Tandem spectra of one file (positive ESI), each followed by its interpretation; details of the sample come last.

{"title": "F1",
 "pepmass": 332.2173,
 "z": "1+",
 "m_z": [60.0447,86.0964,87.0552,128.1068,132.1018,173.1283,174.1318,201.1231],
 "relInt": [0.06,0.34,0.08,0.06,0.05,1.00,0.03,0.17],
 "ion": ["C2H6NO+","C5H12N+","C3H7N2O+","C7H14NO+","C6H14NO2+","C8H17N2O2+ loss of C7H13NO3","","C9H17N2O3+ loss of C6H13NO2"]}
ID: Tentatively Ser-Ile-Leu, CCC(C)C(NC(=O)C(N)CO)C(=O)NC(CC(C)C)C(=O)O or a related isomer (C15H29N3O5, [M+H]+). Class: Carboxylic acids and derivatives. Estimated probability 0.51. Elutes at 2.7 min.
Structure candidates for C15H29N3O5 [M+H]+, most likely first: Ser-Ile-Ile, CCC(C)C(NC(=O)C(NC(=O)C(N)CO)C(C)CC)C(=O)O 16% | Ser-Ile-Leu, CCC(C)C(NC(=O)C(N)CO)C(=O)NC(CC(C)C)C(=O)O 10% | Ser-Leu-Leu, CC(C)CC(NC(=O)C(CC(C)C)NC(=O)C(N)CO)C(=O)O 4% | Ser-Leu-Ile, CCC(C)C(NC(=O)C(CC(C)C)NC(=O)C(N)CO)C(=O)O 4% | none of these 66%

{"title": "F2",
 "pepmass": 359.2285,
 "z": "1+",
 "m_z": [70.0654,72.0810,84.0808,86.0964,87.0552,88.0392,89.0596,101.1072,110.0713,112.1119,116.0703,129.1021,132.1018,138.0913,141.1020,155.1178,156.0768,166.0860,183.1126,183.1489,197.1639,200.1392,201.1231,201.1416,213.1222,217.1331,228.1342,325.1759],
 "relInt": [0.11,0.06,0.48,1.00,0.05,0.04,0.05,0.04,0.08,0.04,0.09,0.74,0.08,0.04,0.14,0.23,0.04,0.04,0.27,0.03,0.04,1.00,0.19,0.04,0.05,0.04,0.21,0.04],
 "ion": ["C4H8N+","C4H10N+","C5H10N+","C5H12N+","C3H7N2O+","","C4H9O2+","","C5H8N3+","C7H14N+","C5H10NO2+","C6H13N2O+","C6H14NO2+","","C7H13N2O+","C8H15N2O+","","","C9H15N2O2+ loss of C7H16N2O3","","","C9H18N3O2+ loss of C7H13NO3","C9H17N2O3+ loss of C7H14N2O2","","C10H17N2O3+ loss of C6H14N2O2","","C10H18N3O3+ loss of C6H13NO2",""]}
ID: Tentatively Asn-Leu-Ile, CCC(C)C(NC(=O)C(CC(C)C)NC(=O)C(N)CC(N)=O)C(=O)O or a related isomer (C16H30N4O5, [M+H]+). Class: Polypeptides. Estimated probability 0.52. Elutes at 2.7 min.

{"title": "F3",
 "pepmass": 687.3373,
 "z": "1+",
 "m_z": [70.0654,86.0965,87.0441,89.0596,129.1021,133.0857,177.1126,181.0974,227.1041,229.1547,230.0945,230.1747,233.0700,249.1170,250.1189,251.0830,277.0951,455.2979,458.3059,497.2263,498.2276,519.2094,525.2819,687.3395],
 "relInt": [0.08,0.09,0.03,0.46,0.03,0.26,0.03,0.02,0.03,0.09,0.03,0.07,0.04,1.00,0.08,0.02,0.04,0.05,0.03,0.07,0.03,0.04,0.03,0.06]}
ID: Best ion formula, uncertain: C28H56NaO17+. A better scan would help confirm this. Much of the strong signal is not assigned to this ion. Elutes at 2.7 min.

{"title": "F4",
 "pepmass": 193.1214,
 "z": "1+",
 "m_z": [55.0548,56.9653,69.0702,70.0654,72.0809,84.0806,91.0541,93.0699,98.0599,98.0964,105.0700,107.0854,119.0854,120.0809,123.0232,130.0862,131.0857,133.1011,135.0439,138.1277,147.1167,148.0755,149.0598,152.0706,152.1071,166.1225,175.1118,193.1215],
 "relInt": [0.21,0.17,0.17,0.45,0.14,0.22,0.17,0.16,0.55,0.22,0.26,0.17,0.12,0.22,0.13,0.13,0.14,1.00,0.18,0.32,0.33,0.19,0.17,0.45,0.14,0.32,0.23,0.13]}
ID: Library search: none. No formula scored well. Losses from the precursor: H2O to 175.1118, CH2O2 to 147.1167. Fragments with one fitting formula: 152.1071 C9H14NO+, 147.1167 C11H15+, 131.0857 C10H11+, 120.0809 C8H10N+, 119.0854 C9H11+, 107.0854 C8H11+, 105.0700 C8H9+, 98.0964 C6H12N+, 93.0699 C7H9+, 91.0541 C7H7+, 84.0806 C5H10N+, 72.0809 C4H10N+, 70.0654 C4H8N+, 69.0702 C5H9+, 55.0548 C4H7+. Commonly read as 120.0809 (phenylalanine immonium), 91.0541 (benzyl or tropylium), 84.0806 (lysine or pipecolate immonium), though other structures fit. Elutes at 2.7 min.

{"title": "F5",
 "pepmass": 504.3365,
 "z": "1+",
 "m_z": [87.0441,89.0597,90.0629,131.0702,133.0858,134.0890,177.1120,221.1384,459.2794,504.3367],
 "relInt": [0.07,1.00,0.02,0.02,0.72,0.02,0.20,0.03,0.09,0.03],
 "ion": ["C4H7O2+","C4H9O2+","","","","","C8H17O4+","","C20H43O11+ loss of C2H7N","precursor"]}
ID: Tentatively CCOCCOCCOCCOCCOCCOCCOCCOCCOCCOCCO (C22H46O11, [M+NH4]+). Class: Organooxygen compounds. Estimated probability 0.64. Elutes at 2.7 min.
Structure candidates for C22H46O11 [M+NH4]+, most likely first: CCOCCOCCOCCOCCOCCOCCOCCOCCOCCOCCO 64% | OCCOCCOCCOCCOCCCCOCCOCCOCCOCCOCCO 3% | none of these 33%

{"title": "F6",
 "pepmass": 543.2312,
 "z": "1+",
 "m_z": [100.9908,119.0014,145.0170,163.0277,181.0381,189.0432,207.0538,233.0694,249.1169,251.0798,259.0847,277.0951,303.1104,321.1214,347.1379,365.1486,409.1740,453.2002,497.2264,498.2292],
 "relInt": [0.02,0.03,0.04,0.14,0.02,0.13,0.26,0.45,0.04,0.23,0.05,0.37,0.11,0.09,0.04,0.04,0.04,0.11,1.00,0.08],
 "ion": ["","","","","","C11H6N2Na+","C11H8N2NaO+","","","C13H12N2NaO2+","C15H12N2NaO+","C15H14N2NaO2+","C17H16N2NaO2+","C17H18N2NaO3+","","","","","C25H34N2NaO7+ loss of CH2O2",""]}
ID: Best ion formula, uncertain: C26H36N2NaO9+. Another ion of the same compound would help confirm this. Estimated probability 0.67. Elutes at 2.7 min.

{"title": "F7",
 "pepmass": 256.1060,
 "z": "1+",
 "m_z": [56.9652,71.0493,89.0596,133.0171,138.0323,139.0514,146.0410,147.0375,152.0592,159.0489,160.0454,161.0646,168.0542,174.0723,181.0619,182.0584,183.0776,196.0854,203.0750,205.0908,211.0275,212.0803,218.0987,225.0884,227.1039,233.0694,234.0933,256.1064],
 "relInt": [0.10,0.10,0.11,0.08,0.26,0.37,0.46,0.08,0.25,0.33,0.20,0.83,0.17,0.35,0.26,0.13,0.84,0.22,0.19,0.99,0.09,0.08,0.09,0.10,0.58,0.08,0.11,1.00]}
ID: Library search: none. No formula scored well. Losses from the precursor: C2H4O2 to 196.0854. Fragments with one fitting formula: 89.0596 C4H9O2+, 71.0493 C4H7O+. Elutes at 2.7 min.

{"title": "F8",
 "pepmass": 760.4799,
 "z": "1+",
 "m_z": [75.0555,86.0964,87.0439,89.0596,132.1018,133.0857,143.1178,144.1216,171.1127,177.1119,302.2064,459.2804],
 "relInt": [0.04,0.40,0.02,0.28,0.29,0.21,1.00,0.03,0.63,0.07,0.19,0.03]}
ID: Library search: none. No formula scored well. Fragments with one fitting formula: 89.0596 C4H9O2+, 86.0964 C5H12N+. Commonly read as 89.0596 (polyethylene glycol unit), 86.0964 (leucine or isoleucine immonium), though other structures fit. Elutes at 2.7 min.

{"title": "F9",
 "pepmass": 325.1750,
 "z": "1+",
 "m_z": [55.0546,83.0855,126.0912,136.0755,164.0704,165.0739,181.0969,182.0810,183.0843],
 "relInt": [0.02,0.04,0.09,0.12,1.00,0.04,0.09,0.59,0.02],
 "ion": ["","C6H11+","C7H12NO+ loss of C9H13NO4","C8H10NO+ loss of C8H15NO4","C9H10NO2+ loss of C7H15NO3","","C9H13N2O2+ loss of C7H12O3","C9H12NO3+ loss of C7H13NO2",""]}
ID: Ion formula C16H25N2O5+; adduct and structure open. A better scan would help confirm this. Estimated probability 0.93. Elutes at 2.8 min.

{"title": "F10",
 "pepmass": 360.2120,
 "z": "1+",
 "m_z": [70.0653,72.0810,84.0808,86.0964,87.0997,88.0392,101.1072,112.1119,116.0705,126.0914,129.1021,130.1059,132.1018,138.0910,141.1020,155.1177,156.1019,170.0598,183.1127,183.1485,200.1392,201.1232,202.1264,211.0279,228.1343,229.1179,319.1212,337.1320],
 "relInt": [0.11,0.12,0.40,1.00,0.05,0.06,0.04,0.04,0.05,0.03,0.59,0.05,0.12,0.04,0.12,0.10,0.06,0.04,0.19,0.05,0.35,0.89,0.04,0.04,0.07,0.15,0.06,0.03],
 "ion": ["C4H8N+","C4H10N+","C5H10N+","C5H12N+","","C3H6NO2+","","","C5H10NO2+","","C6H13N2O+","","C6H14NO2+","C8H12NO+","C7H13N2O+","C8H15N2O+","C8H14NO2+","","C9H15N2O2+ loss of C7H15NO4","C10H19N2O+ loss of C6H11NO5","C9H18N3O2+ loss of C7H12O4","C9H17N2O3+ loss of C7H13NO3","","","C10H18N3O3+ loss of C6H12O3","C10H17N2O4+ loss of C6H13NO2","",""]}
ID: Tentatively Asp-Ile-Leu, CCC(C)C(NC(=O)C(N)CC(=O)O)C(=O)NC(CC(C)C)C(=O)O or a related isomer (C16H29N3O6, [M+H]+). Class: Polypeptides. Estimated probability 0.50. Elutes at 2.8 min.

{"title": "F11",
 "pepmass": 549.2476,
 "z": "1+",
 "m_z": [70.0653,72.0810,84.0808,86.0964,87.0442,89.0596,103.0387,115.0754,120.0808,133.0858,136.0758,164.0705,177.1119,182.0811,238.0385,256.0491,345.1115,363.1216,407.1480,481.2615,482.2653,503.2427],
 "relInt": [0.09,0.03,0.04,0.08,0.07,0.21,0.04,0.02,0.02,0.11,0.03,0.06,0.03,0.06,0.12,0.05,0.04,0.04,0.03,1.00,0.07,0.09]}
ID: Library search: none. No formula scored well. Fragments with one fitting formula: 89.0596 C4H9O2+, 87.0442 C4H7O2+, 86.0964 C5H12N+, 70.0653 C4H8N+. Commonly read as 89.0596 (polyethylene glycol unit), though other structures fit. Elutes at 2.8 min.

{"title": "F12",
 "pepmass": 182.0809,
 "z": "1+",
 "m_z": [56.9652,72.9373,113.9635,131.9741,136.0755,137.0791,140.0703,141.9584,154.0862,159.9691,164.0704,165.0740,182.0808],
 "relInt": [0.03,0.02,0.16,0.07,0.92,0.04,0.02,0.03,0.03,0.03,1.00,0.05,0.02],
 "ion": ["","","","","C8H10NO+ loss of CH2O2","","","","","","C9H10NO2+ loss of H2O","","precursor"]}
ID: Ion C9H12NO3+, likely [M+H]+ of C9H11NO3; structure open. Estimated probability 0.90. Elutes at 2.8 min.

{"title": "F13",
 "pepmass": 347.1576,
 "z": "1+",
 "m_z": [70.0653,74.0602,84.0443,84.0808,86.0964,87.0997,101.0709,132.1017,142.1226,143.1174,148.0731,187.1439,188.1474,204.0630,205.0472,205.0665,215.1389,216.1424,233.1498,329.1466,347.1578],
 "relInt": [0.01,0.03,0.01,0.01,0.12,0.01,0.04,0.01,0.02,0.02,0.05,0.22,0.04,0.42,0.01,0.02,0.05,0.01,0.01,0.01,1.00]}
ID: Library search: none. Tentative formulas, best first: C16H24N2NaO5+ 0.14. Fragments with one fitting formula: 101.0709 C4H9N2O+, 86.0964 C5H12N+, 74.0602 C3H8NO+. Commonly read as 86.0964 (leucine or isoleucine immonium), though other structures fit. Elutes at 2.8 min.

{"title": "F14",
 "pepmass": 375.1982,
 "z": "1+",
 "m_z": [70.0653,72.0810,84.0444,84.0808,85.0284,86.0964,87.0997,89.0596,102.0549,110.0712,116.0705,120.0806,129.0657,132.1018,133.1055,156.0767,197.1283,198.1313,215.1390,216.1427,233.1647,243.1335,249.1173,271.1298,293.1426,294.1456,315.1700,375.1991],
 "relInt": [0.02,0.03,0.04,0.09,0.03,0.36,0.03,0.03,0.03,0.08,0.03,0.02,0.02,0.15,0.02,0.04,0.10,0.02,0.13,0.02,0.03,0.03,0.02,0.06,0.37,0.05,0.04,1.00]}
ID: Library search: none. No formula scored well. Fragments with one fitting formula: 129.0657 C5H9N2O2+, 120.0806 C8H10N+, 116.0705 C5H10NO2+, 102.0549 C4H8NO2+, 89.0596 C4H9O2+, 86.0964 C5H12N+, 85.0284 C4H5O2+, 84.0808 C5H10N+, 84.0444 C4H6NO+, 72.0810 C4H10N+, 70.0653 C4H8N+. Commonly read as 86.0964 (leucine or isoleucine immonium), 84.0808 (lysine or pipecolate immonium), though other structures fit. Elutes at 2.8 min.

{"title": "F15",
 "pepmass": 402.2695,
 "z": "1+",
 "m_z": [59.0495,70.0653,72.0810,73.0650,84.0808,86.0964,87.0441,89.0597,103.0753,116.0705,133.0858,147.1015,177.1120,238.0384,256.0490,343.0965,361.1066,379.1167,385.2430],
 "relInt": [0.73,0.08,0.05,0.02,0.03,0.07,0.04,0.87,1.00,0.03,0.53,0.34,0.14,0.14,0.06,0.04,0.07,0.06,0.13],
 "ion": ["C3H7O+","","","","","","C4H7O2+","C4H9O2+","C5H11O2+","","","C7H15O3+","C8H17O4+","","","","","","C17H37O9+ loss of NH3"]}
ID: Tentatively COCCOCCOCCOCCOCCOCCOCCOCCO (C17H36O9, [M+NH4]+). Class: Organooxygen compounds. Estimated probability 0.69. Elutes at 2.8 min.
Structure candidates for C17H36O9 [M+NH4]+, most likely first: COCCOCCOCCOCCOCCOCCOCCOCCO 69% | none of these 31%

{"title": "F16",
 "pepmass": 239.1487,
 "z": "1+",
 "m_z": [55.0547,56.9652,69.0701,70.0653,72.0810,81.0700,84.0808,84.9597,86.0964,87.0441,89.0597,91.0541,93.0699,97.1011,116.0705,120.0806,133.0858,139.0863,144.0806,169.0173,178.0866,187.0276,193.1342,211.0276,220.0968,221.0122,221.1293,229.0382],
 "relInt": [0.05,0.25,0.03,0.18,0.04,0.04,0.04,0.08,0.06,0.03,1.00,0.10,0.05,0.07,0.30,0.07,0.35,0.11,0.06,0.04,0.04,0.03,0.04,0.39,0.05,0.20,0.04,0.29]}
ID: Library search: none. No formula scored well. Fragments with one fitting formula: 120.0806 C8H10N+, 116.0705 C5H10NO2+, 89.0597 C4H9O2+, 86.0964 C5H12N+, 70.0653 C4H8N+. Commonly read as 89.0597 (polyethylene glycol unit), 70.0653 (proline immonium), though other structures fit. Elutes at 2.8 min.

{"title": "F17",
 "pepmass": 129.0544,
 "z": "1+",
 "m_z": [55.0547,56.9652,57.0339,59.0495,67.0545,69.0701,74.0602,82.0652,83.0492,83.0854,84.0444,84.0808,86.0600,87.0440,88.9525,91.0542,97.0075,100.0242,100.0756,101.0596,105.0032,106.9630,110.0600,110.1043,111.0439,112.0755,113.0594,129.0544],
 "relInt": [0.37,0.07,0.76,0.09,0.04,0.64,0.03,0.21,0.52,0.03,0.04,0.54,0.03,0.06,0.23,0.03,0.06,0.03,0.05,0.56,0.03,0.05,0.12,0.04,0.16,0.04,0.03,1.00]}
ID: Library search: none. No formula scored well. Losses from the precursor: H2O to 111.0439, CO to 101.0596, CH2O2 to 83.0492, C2H2O3 to 55.0547. Fragments with one fitting formula: 87.0440 C4H7O2+, 84.0444 C4H6NO+, 83.0492 C5H7O+, 69.0701 C5H9+, 67.0545 C5H7+, 59.0495 C3H7O+, 57.0339 C3H5O+, 55.0547 C4H7+. Elutes at 2.8 min.

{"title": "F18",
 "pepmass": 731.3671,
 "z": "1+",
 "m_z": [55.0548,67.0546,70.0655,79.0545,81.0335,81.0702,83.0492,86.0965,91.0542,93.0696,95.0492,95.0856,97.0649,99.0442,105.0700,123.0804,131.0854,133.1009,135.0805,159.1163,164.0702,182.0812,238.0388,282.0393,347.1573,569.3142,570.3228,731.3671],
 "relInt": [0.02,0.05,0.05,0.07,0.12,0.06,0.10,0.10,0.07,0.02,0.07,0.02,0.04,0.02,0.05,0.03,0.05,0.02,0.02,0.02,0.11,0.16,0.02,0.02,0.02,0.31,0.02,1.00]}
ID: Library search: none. No formula scored well. Losses from the precursor: C6H10O5 to 569.3142. Fragments with one fitting formula: 159.1163 C12H15+, 135.0805 C9H11O+, 131.0854 C10H11+, 105.0700 C8H9+, 99.0442 C5H7O2+, 97.0649 C6H9O+, 95.0856 C7H11+, 95.0492 C6H7O+, 93.0696 C7H9+, 91.0542 C7H7+, 86.0965 C5H12N+, 83.0492 C5H7O+, 81.0702 C6H9+, 81.0335 C5H5O+, 79.0545 C6H7+, 70.0655 C4H8N+, 67.0546 C5H7+, 55.0548 C4H7+. Commonly read as 91.0542 (benzyl or tropylium), 86.0965 (leucine or isoleucine immonium), 70.0655 (proline immonium), though other structures fit. Elutes at 2.8 min.

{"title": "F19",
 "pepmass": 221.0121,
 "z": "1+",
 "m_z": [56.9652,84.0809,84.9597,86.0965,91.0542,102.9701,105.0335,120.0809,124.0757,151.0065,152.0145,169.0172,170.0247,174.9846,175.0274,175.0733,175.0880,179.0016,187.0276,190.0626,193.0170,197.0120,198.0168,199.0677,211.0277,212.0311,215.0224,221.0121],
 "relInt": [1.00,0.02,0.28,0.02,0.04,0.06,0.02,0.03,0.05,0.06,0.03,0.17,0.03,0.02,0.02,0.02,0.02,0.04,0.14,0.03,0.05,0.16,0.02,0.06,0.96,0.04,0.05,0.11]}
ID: Reads as calcium adduct ion (CaC9H9O4+). Estimated probability 0.66. Elutes at 2.8 min.

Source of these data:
Organism or sample type: Homo sapiens
Instrument: Q Exactive
Study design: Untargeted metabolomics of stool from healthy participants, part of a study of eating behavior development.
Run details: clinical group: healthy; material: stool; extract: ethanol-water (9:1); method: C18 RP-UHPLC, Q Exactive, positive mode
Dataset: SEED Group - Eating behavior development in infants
